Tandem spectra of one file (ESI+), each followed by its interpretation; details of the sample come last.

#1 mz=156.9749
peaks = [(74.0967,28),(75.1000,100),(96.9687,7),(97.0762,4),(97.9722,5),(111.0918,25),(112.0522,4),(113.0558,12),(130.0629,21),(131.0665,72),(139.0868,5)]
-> No formula scored well. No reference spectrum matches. Eluted at 0.3 min.

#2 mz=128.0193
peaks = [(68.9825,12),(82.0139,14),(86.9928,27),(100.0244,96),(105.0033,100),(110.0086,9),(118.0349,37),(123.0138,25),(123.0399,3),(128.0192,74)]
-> Likely magnesium adduct ion: MgC3H6NO3+. Confidence 0.73. Eluted at 0.2 min.

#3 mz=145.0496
peaks = [(53.0391,4),(71.0495,24,"C4H7O+ loss of C2H2O3"),(81.0337,8,"C5H5O+ loss of CH2O2 + H2O"),(83.0129,4),(85.0285,8,"C4H5O2+ loss of C2H4O2"),(97.0077,9),(99.0441,81,"C5H7O2+ loss of CH2O2"),(121.9663,4),(122.0193,100),(127.0390,18,"C6H7O3+ loss of H2O"),(145.0496,15,"C6H9O4+ precursor")]
-> Ion formula C6H9O4+; adduct and structure open. Confidence 1.00. Eluted at 0.1 min.

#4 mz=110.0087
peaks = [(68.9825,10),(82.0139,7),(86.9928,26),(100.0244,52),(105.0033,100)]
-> Likely magnesium adduct ion: MgC3H4NO2+. Confidence 0.97. Eluted at 0.2 min.

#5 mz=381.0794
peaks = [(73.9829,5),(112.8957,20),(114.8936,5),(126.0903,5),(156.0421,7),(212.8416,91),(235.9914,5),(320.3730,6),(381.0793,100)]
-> Likely inorganic or metal-containing ion. Confidence 0.65. Eluted at 0.3 min.

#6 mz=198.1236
peaks = [(60.0813,28,"C3H10N+"),(95.0604,100,"C5H7N2+"),(154.1340,49,"C8H16N3+ loss of CO2"),(198.1238,12,"C9H16N3O2+ precursor")]
-> [M+H]+ of C9H15N3O2; best candidate, uncertain: Hercynine, C[N+](C)(C)C(Cc1cnc[nH]1)C(=O)[O-]. Class: Carboxylic acids and derivatives. Confidence 0.61. Eluted at 0.3 min.
Chance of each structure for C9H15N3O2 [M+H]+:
Hercynine, C[N+](C)(C)C(Cc1cnc[nH]1)C(=O)[O-] 61%
not listed 39%

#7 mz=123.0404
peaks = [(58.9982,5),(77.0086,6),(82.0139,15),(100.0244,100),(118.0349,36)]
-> Likely magnesium adduct ion: MgC4H7N2O+. Confidence 0.89. Eluted at 0.2 min.

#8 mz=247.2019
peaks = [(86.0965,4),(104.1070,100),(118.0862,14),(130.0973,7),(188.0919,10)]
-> Candidate ion formulas, none certain: C12H27N2O3+ (score 0.69, explains 70%). If right, neutral C12H26N2O3, [M+H]+. If C12H27N2O3+: assigned ions: 118.0862 C5H12NO2+, 104.1070 C5H14NO+. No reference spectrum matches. Eluted at 0.3 min.

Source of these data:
Source given for the study: environmental samples
Acquired on: Q Exactive
This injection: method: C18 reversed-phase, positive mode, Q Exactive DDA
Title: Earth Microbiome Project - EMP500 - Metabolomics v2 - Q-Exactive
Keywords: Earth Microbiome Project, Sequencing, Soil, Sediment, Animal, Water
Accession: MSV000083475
